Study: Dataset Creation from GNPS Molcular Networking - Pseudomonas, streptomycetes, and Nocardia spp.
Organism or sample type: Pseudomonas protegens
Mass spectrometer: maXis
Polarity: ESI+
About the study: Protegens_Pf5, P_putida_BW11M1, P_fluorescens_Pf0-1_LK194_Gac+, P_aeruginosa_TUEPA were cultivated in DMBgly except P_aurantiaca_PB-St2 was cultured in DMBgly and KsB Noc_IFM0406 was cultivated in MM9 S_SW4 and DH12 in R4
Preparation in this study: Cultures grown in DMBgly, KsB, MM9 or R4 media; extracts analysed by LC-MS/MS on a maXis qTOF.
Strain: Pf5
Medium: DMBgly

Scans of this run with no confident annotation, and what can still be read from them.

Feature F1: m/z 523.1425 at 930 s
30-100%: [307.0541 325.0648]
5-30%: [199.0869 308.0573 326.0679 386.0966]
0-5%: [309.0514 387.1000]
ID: Candidate ion formulas, none certain: C18H28N4O12P+ (score 0.13, explains 98%).

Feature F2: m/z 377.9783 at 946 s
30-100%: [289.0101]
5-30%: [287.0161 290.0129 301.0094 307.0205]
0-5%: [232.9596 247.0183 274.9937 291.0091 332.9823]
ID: Reads as iron adduct ion (FeC12H15O8Cl+).

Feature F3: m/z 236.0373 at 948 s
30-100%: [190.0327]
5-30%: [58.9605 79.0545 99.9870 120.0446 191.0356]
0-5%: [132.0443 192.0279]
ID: Ion C11H10NO3S+, likely [M+H]+ of C11H9NO3S; structure open.
Peaks:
- 190.0327: C10H8NOS+ loss of CH2O2
- 132.0443: C8H6NO+ loss of C3H4O2S
- 120.0446: C7H6NO+ loss of C4H4O2S
- 79.0545: C6H7+ loss of C5H3NO3S

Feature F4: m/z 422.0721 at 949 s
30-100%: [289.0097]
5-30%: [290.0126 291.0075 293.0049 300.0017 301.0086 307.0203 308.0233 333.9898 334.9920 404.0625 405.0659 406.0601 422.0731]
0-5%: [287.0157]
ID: Candidate ion formulas, none certain: C22H17ClN3O2S+ (score 0.09, explains 72%). Precursor loses H2O to 404.0625.

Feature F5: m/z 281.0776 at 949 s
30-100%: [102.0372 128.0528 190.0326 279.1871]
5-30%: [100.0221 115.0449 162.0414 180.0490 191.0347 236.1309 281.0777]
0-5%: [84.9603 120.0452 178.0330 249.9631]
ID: Ion C13H17N2OS2+, likely [M+H]+ of C13H16N2OS2; structure open.
Peaks:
- 281.0777: precursor
- 190.0326: C10H8NOS+ loss of C3H9NS
- 180.0490: C9H10NOS+ loss of C4H7NS
- 178.0330: C9H8NOS+ loss of C4H9NS
- 162.0414: C6H12NS2+ loss of C7H5NO
- 128.0528: C6H10NS+ loss of C7H7NOS
- 120.0452: C7H6NO+ loss of C6H11NS2
- 102.0372: C4H8NS+ loss of C9H9NOS
- 100.0221: C4H6NS+ loss of C9H11NOS
Possible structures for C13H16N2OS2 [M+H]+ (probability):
- CN1CCSC1C1CSC(c2ccccc2O)=N1, p=0.37
- CC1CSC(C2CSC(c3ccccc3O)=N2)N1 (in silico), p=0.03
- not listed, p=0.60

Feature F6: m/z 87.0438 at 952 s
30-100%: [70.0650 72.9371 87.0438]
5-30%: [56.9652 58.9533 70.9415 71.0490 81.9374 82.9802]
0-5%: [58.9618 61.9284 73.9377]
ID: By mass alone: 71.0490 C4H7O+.

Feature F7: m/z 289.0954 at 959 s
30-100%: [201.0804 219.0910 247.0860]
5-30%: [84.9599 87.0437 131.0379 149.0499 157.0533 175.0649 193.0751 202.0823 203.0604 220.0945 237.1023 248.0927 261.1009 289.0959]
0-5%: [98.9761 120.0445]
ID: Reads as calcium adduct ion (CaC11H21O6+).

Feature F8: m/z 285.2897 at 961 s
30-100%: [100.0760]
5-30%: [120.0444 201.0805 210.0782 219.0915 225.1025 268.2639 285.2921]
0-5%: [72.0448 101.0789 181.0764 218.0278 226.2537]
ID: Candidate ion formulas, none certain: C17H37N2O+ (score 0.78, explains 41%). If right, neutral C17H36N2O, [M+H]+. Under C17H37N2O+: peaks explained: 268.2639 C17H34NO+, 226.2537 C15H32N+, 100.0760 C5H10NO+, 72.0448 C3H6NO+.

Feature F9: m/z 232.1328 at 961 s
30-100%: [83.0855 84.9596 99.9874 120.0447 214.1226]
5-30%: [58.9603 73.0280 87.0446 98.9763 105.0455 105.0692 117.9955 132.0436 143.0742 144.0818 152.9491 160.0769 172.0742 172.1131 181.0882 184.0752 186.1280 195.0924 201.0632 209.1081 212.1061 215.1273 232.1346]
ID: Ion formula C14H18NO2+; adduct and structure open.
Peaks:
- 232.1346: precursor
- 214.1226: C14H16NO+ loss of H2O
- 186.1280: C13H16N+ loss of CH2O2
- 184.0752: C12H10NO+ loss of C2H8O
- 181.0882: C13H11N+•
- 172.1131: C12H14N+ loss of C2H4O2
- 160.0769: C10H10NO+ loss of C4H8O
- 144.0818: C10H10N+ loss of C4H8O2
- 132.0436: C8H6NO+ loss of C6H12O
- 120.0447: C7H6NO+ loss of C7H12O
- 105.0692: C8H9+ loss of C6H9NO2
- 87.0446: C4H7O2+ loss of C10H11N
- 83.0855: C6H11+ loss of C8H7NO2
- 73.0280: C3H5O2+ loss of C11H13N

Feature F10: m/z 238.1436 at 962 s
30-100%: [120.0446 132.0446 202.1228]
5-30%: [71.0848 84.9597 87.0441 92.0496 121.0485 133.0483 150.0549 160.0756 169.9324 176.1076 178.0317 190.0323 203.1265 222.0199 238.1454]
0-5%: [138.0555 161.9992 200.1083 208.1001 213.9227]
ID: Tentative composition C13H20NO3+. Class: Benzene and substituted derivatives.
Peaks:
- 238.1454: precursor
- 202.1228: C13H16NO+ loss of 2 H2O
- 176.1076: C11H14NO+ loss of C2H6O2
- 160.0756: C10H10NO+ loss of C3H10O2
- 150.0549: C8H8NO2+ loss of C5H12O
- 138.0555: C7H8NO2+ loss of C6H12O
- 120.0446: C7H6NO+ loss of C6H14O2
- 92.0496: C6H6N+ loss of C7H14O3
- 87.0441: C4H7O2+ loss of C9H13NO
- 71.0848: C5H11+ loss of C8H9NO3

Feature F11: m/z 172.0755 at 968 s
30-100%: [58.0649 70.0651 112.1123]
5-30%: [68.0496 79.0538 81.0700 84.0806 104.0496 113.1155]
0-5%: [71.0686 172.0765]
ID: Ion formula C11H10NO+; adduct and structure open. This ion alone may not settle the call.

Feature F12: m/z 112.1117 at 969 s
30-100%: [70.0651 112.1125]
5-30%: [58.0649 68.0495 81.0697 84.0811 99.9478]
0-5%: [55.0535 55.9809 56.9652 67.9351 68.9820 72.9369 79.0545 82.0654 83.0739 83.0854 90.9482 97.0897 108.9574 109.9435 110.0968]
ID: Ion C7H14N+, likely [M+H]+ of C7H13N; structure open.
Peaks:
- 112.1125: precursor
- 84.0811: C5H10N+ loss of C2H4
- 83.0854: C6H11+ loss of CH3N
- 82.0654: C5H8N+ loss of C2H6
- 81.0697: C6H9+ loss of CH5N
- 70.0651: C4H8N+ loss of C3H6
- 68.0495: C4H6N+ loss of C3H8
- 58.0649: C3H8N+ loss of C4H6
- 55.0535: C4H7+ loss of C3H7N

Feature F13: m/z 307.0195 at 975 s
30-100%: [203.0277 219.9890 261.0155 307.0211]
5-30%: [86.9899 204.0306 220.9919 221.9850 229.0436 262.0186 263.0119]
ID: [M+H]+ of C13H10N2O3S2; best candidate, uncertain: O=C(O)C1CSC(c2csc(-c3ccccc3O)n2)=N1. Class: Carboxylic acids and derivatives.
Peaks:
- 307.0211: precursor
- 261.0155: C12H9N2OS2+ loss of CH2O2
- 229.0436: C12H9N2OS+ loss of CH2O2S
- 219.9890: C10H6NOS2+ loss of C3H5NO2
- 203.0277: C10H7N2OS+ loss of C3H4O2S
- 86.9899: C3H3OS+
Possible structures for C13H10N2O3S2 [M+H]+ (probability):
- O=C(O)C1CSC(c2csc(-c3ccccc3O)n2)=N1, p=0.53
- C=COc1ccc2nc(C3=NC(C(=O)O)CS3)sc2c1, p=0.06
- O=C(O)C1CSC(C=Cc2nc3ccc(O)cc3s2)=N1, p=0.03
- not listed, p=0.38

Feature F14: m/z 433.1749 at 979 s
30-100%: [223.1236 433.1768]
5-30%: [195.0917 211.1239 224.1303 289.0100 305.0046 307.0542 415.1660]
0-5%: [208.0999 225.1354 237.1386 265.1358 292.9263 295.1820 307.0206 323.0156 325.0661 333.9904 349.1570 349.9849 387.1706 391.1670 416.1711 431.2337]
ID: Tentative composition C25H25N2O5+.
Peaks:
- 433.1768: precursor
- 415.1660: C25H23N2O4+ loss of H2O
- 391.1670: C23H23N2O4+ loss of C2H2O
- 387.1706: C24H23N2O3+ loss of CH2O2
- 237.1386: C16H17N2+ loss of C9H8O5
- 224.1303: C15H16N2+•
- 223.1236: C15H15N2+
- 211.1239: C14H15N2+
- 195.0917: C13H11N2+

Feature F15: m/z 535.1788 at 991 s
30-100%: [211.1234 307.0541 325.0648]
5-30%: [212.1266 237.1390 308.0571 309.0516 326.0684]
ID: Ion C31H27N4O3S+, likely [M+H]+ of C31H26N4O3S; structure open.

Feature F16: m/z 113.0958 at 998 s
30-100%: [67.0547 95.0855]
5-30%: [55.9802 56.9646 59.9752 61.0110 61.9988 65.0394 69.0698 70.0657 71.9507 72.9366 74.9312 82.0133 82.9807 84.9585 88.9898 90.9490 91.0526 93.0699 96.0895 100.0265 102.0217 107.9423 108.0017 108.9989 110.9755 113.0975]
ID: Precursor loses H2O to 95.0855, C2H6O to 67.0547. By mass alone: 95.0855 C7H11+, 70.0657 C4H8N+, 69.0698 C5H9+, 67.0547 C5H7+.

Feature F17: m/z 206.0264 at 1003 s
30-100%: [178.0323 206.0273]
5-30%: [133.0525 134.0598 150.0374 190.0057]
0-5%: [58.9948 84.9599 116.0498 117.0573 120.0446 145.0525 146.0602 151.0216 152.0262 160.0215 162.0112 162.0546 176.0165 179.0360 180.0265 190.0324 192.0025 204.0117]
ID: Ion C10H8NO2S+, likely [M+H]+ of C10H7NO2S; structure open.
Peaks:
- 206.0273: precursor
- 178.0323: C9H8NOS+ loss of CO
- 176.0165: C9H6NOS+ loss of CH2O
- 162.0546: C9H8NO2+ loss of CS
- 160.0215: C9H6NS+ loss of CH2O2
- 151.0216: C8H7OS+ loss of C2HNO
- 150.0374: C8H8NS+ loss of C2O2
- 146.0602: C9H8NO+ loss of COS
- 145.0525: C9H7NO+•
- 134.0598: C8H8NO+ loss of C2OS
- 133.0525: C8H7NO+•
- 120.0446: C7H6NO+ loss of C3H2OS
- 116.0498: C8H6N+ loss of C2H2O2S
- 58.9948: C2H3S+ loss of C8H5NO2

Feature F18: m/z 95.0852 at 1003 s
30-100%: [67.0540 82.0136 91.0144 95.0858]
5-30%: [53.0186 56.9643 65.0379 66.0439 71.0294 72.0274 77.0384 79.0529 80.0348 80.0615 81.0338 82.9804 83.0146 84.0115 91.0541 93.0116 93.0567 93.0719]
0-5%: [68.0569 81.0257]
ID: Ion formula C7H11+; adduct and structure open. A better scan would help confirm this. Some main peaks are unassigned, so the spectrum may be mixed.

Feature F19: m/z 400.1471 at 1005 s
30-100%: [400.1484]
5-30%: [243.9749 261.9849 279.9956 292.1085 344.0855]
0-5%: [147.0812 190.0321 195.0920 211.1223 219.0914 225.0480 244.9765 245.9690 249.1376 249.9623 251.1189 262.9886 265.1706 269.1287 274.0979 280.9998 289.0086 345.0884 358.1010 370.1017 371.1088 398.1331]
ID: Precursor loses C3H6 to 358.1010, C4H8 to 344.0855.
